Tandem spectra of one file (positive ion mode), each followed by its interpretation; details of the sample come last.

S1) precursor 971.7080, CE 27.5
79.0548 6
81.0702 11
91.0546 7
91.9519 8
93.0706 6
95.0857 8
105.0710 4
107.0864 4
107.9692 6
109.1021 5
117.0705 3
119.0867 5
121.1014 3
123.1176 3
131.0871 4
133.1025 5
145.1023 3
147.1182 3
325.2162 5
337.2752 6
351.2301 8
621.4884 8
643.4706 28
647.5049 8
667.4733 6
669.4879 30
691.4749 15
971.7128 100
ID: Tentative composition C63H96NaO6+. RT = 18.6 min.
Annotated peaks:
- m/z 79.0548 C6H7+
- m/z 81.0702 C6H9+
- m/z 91.0546 C7H7+
- m/z 93.0706 C7H9+
- m/z 95.0857 C7H11+
- m/z 105.0710 C8H9+
- m/z 107.0864 C8H11+
- m/z 109.1021 C8H13+
- m/z 117.0705 C9H9+
- m/z 119.0867 C9H11+
- m/z 121.1014 C9H13+
- m/z 123.1176 C9H15+
- m/z 131.0871 C10H11+
- m/z 133.1025 C10H13+
- m/z 145.1023 C11H13+
- m/z 147.1182 C11H15+
- m/z 337.2752 C21H37O3+
- m/z 351.2301 C22H32NaO2+
- m/z 971.7128 C63H96NaO6+ (precursor)

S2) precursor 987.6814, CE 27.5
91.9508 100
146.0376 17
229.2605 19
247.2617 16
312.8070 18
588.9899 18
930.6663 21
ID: Tentative composition C63H96KO6+. This ion alone may not settle the call. Much of the strong signal is not assigned to this ion. RT = 18.6 min

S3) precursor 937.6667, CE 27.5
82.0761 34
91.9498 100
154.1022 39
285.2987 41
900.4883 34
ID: Tentative composition C59H94KO6+. This ion alone may not settle the call. Much of the strong signal is not assigned to this ion. RT = 18.6 min

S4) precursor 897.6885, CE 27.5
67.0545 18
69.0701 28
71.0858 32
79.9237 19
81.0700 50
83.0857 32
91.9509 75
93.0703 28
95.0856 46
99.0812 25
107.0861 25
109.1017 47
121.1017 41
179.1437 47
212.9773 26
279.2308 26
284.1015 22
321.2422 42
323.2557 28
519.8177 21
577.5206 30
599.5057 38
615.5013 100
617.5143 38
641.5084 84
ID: Tentative composition C57H94NaO6+. The spectrum may be mixed. RT = 18.6 min.
Annotated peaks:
- m/z 67.0545 C5H7+
- m/z 69.0701 C5H9+
- m/z 71.0858 C5H11+
- m/z 81.0700 C6H9+
- m/z 83.0857 C6H11+
- m/z 93.0703 C7H9+
- m/z 95.0856 C7H11+
- m/z 99.0812 C6H11O+
- m/z 107.0861 C8H11+
- m/z 109.1017 C8H13+
- m/z 121.1017 C9H13+
- m/z 179.1437 C12H19O+
- m/z 284.1015 C15H17NaO4+•
- m/z 323.2557 C18H36NaO3+

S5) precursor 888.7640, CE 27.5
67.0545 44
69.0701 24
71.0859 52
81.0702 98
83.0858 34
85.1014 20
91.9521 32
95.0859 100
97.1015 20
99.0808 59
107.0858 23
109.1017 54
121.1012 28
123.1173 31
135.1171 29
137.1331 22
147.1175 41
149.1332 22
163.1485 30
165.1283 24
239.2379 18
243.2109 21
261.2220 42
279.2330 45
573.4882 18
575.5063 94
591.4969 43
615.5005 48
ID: Tentative composition C55H102NO7+. RT = 18.6 min.
Annotated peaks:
- m/z 67.0545 C5H7+
- m/z 69.0701 C5H9+
- m/z 71.0859 C5H11+
- m/z 81.0702 C6H9+
- m/z 83.0858 C6H11+
- m/z 85.1014 C6H13+
- m/z 95.0859 C7H11+
- m/z 97.1015 C7H13+
- m/z 99.0808 C6H11O+
- m/z 107.0858 C8H11+
- m/z 109.1017 C8H13+
- m/z 121.1012 C9H13+
- m/z 123.1173 C9H15+
- m/z 135.1171 C10H15+
- m/z 137.1331 C10H17+
- m/z 147.1175 C11H15+
- m/z 149.1332 C11H17+
- m/z 163.1485 C12H19+
- m/z 165.1283 C11H17O+
- m/z 239.2379 C16H31O+
- m/z 243.2109 C18H27+
- m/z 261.2220 C18H29O+
- m/z 279.2330 C18H31O2+
- m/z 573.4882 C37H65O4+
- m/z 575.5063 C37H67O4+
- m/z 591.4969 C37H67O5+
- m/z 615.5005 C39H67O5+

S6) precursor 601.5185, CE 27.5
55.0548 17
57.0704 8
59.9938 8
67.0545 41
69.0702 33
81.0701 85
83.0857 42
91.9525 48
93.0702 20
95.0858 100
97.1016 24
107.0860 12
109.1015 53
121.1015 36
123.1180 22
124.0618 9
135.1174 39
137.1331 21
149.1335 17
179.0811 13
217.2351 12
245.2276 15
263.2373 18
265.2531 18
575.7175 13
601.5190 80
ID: Ion C39H69O4+, likely [M+H-H2O]+ of C39H70O5; structure open. Likely class: Glycerolipids. RT = 18.6 min.
Annotated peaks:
- m/z 55.0548 C4H7+
- m/z 57.0704 C4H9+
- m/z 67.0545 C5H7+
- m/z 69.0702 C5H9+
- m/z 81.0701 C6H9+
- m/z 83.0857 C6H11+
- m/z 93.0702 C7H9+
- m/z 95.0858 C7H11+
- m/z 97.1016 C7H13+
- m/z 107.0860 C8H11+
- m/z 109.1015 C8H13+
- m/z 121.1015 C9H13+
- m/z 123.1180 C9H15+
- m/z 135.1174 C10H15+
- m/z 137.1331 C10H17+
- m/z 149.1335 C11H17+
- m/z 245.2276 C18H29+
- m/z 263.2373 C18H31O+
- m/z 265.2531 C18H33O+
- m/z 601.5190 C39H69O4+ (precursor)

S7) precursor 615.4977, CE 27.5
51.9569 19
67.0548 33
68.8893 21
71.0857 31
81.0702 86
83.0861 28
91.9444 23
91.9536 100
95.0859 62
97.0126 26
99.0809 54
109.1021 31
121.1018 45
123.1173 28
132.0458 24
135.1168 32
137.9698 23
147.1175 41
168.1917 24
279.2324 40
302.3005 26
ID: Tentative composition C39H67O5+. The call may need more than this one scan. RT = 18.6 min.
Annotated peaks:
- m/z 67.0548 C5H7+
- m/z 71.0857 C5H11+
- m/z 81.0702 C6H9+
- m/z 83.0861 C6H11+
- m/z 95.0859 C7H11+
- m/z 97.0126 CH5O5+
- m/z 99.0809 C6H11O+
- m/z 109.1021 C8H13+
- m/z 121.1018 C9H13+
- m/z 123.1173 C9H15+
- m/z 135.1168 C10H15+
- m/z 147.1175 C11H15+
- m/z 279.2324 C18H31O2+

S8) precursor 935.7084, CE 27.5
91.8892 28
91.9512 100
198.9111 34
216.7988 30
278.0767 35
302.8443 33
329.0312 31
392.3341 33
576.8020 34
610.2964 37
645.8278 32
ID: Ion formula C57H100KO7+; adduct and structure open. This ion alone may not settle the call. Much of the strong signal is not assigned to this ion. RT = 18.6 min

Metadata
Species: Mus musculus
Instrument: Thermo Q Exactive Orbitrap
Treatment: vehicle
Medium: control diet
Material: blood plasma
Sample: diet: ctrl; sample source: Plasma; chromatography: Reversed phase; Thermo Acclaim C30 (150 x 2.1mm,3um)
Title: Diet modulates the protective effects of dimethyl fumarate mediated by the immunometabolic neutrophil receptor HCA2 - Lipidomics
